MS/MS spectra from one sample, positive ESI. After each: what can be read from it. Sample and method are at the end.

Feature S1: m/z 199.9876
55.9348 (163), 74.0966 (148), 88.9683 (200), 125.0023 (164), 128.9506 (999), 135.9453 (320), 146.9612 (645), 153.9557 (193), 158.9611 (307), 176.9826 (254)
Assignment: Reads as inorganic or metal-containing ion. It comes off at 1.9 min.

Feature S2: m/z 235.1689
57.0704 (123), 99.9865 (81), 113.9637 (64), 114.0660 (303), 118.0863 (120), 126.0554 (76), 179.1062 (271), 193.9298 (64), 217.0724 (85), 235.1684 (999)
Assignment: Neutral losses: C4H8 to 179.1062. Small ions: 57.0704 C4H9+. No confident formula. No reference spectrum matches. It comes off at 2.0 min.

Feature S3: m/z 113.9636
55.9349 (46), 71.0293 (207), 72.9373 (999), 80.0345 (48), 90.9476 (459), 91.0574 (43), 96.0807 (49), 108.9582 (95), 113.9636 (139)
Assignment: Probably not a sample metabolite as such: iron adduct ion, FeC2H4NO+. It comes off at 2.0 min.

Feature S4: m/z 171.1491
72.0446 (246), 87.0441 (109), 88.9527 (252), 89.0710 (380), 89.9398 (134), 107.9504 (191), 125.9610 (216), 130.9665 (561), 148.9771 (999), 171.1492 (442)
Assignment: Ion formula probably C9H19N2O+. Much of the strong signal is not assigned to this ion. It comes off at 2.1 min.

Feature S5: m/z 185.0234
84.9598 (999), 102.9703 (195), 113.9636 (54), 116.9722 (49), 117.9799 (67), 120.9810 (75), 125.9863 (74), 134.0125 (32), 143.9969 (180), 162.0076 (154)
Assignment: Probably not a sample metabolite as such: calcium adduct ion, CaC5H9N2O3+. It comes off at 2.1 min.

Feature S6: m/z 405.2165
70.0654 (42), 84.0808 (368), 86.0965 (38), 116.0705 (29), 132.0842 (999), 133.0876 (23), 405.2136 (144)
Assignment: Small ions: 84.0808 C5H10N+. Commonly read as 84.0808 (lysine or pipecolate immonium), though other structures fit. Formula candidates: C17H33N4O5S+ (score 0.25, explains 76%). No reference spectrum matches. It comes off at 2.2 min.

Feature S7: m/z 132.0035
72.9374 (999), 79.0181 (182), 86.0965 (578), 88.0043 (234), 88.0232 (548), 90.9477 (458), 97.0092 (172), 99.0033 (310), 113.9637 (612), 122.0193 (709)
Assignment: No confident formula. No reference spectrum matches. It comes off at 2.2 min.

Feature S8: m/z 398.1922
70.0655 (17), 84.0809 (39, C5H10N+), 110.0713 (52, C5H8N3+), 316.1658 (135, C17H22N3O3+ loss of CH6O4), 334.1759 (151, C17H24N3O4+ loss of CH2O2 + H2O), 337.1755 (20), 352.1872 (670, C17H26N3O5+ loss of CH2O2), 353.1916 (61), 380.1812 (32, C18H26N3O6+ loss of H2O), 398.1925 (999, precursor)
Assignment: Ion formula probably C18H28N3O7+. It comes off at 2.2 min.

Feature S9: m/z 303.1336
70.0654 (103, C4H8N+), 72.0811 (83, C4H10N+), 84.0809 (338, C5H10N+), 90.0549 (102, C3H8NO2+), 116.0698 (90, C5H10NO2+ loss of C11H9NO2), 158.1175 (286), 195.0916 (526, C13H11N2+ loss of C3H8O4), 285.1232 (672, C16H17N2O3+ loss of H2O), 294.0064 (76), 303.1321 (999, precursor)
Assignment: [M+H]+ of C16H18N2O4; best candidate, uncertain: Aspergillspin B, OCC(O)C(O)CC(O)c1nccc2c1[nH]c1ccccc12. It comes off at 2.2 min.
Structure candidates for C16H18N2O4 [M+H]+, most likely first: Aspergillspin B, OCC(O)C(O)CC(O)c1nccc2c1[nH]c1ccccc12, p=63%; something else, p=37%

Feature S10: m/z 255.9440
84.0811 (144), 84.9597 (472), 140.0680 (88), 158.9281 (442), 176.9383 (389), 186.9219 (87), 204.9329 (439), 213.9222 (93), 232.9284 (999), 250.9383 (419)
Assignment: Reads as inorganic or metal-containing ion. It comes off at 2.2 min.

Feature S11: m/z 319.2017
70.0654 (29, C4H8N+), 84.0810 (168, C5H10N+), 86.0963 (105, C5H12N+), 110.0713 (28), 114.0660 (63), 126.0915 (56, C7H12NO+ loss of C11H15NO2), 130.0861 (80, C6H12NO2+ loss of C12H15NO), 148.1123 (179, C10H14N+ loss of C8H13NO3), 277.1914 (33, C16H25N2O2+ loss of C2H2O), 319.2016 (999, precursor)
Assignment: Ion formula probably C18H27N2O3+. It comes off at 2.3 min.

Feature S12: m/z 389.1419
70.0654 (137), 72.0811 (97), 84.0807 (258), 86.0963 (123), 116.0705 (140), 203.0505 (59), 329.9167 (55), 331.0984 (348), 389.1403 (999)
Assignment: Small ions: 116.0705 C5H10NO2+, 86.0963 C5H12N+, 84.0807 C5H10N+, 72.0811 C4H10N+, 70.0654 C4H8N+. Commonly read as 86.0963 (leucine or isoleucine immonium), 84.0807 (lysine or pipecolate immonium), 70.0654 (proline immonium), though other structures fit. No confident formula. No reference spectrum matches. It comes off at 2.3 min.

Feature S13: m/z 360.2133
70.0655 (211, C4H8N+), 72.0810 (999, C4H10N+), 84.0809 (186, C5H10N+), 86.0964 (639, C5H12N+), 102.0550 (179, C4H8NO2+), 132.1020 (155, C6H14NO2+), 201.1232 (619, C9H17N2O3+ loss of C7H13NO3), 215.1389 (175, C10H19N2O3+ loss of C6H11NO3), 229.1183 (539, C10H17N2O4+ loss of C6H13NO2), 243.1333 (381, C11H19N2O4+ loss of C5H11NO2)
Assignment: Ion C16H30N3O6+, likely [M+H]+ of C16H29N3O6; structure open. This scan alone may not settle the call. It comes off at 2.4 min.

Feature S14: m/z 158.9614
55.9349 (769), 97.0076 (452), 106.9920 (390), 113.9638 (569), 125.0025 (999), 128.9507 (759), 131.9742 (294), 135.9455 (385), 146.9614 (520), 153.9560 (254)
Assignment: Reads as inorganic or metal-containing ion. It comes off at 2.4 min.

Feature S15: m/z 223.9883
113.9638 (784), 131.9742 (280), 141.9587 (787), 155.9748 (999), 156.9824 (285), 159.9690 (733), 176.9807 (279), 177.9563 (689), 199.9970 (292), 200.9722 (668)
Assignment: Reads as inorganic or metal-containing ion. It comes off at 2.4 min.

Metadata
Organism: Mus musculus
Mass spectrometer: Q Exactive
Study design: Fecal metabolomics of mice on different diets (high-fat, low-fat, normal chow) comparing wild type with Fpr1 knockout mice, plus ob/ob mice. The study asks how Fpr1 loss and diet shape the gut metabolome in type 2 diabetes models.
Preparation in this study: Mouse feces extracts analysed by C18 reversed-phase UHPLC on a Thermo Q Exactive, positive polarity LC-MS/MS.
Run details: material: feces; medium: normal chow diet; genotype: Fpr1 knockout
Project: SEED - Fpr1
Tags: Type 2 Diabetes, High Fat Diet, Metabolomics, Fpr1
